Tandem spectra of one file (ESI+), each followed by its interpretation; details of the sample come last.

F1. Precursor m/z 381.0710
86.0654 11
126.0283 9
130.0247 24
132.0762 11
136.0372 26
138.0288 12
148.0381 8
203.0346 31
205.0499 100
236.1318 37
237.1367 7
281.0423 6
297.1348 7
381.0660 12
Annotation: Reads as inorganic or metal-containing ion. A better scan would help confirm this. (p = 0.78). Retention 20 s.

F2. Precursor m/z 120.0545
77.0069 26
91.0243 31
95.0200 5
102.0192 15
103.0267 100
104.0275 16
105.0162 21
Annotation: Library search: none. No confident formula. Mass differences fit NH3 to 103.0267. Retention 29 s.

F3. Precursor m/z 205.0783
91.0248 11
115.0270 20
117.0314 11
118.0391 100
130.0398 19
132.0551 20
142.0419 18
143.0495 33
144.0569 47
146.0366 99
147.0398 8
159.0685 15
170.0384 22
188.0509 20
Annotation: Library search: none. No confident formula. Mass differences fit NH3 to 188.0509. Retention 37 s.

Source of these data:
Source: Phylloporus arenicola
Mass spectrometer: impact HD
Material: mushroom fruiting body tissue
Setting: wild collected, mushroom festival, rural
Extract: methanol
Study: Mount Pisgah Mushrooms 2019 Samples
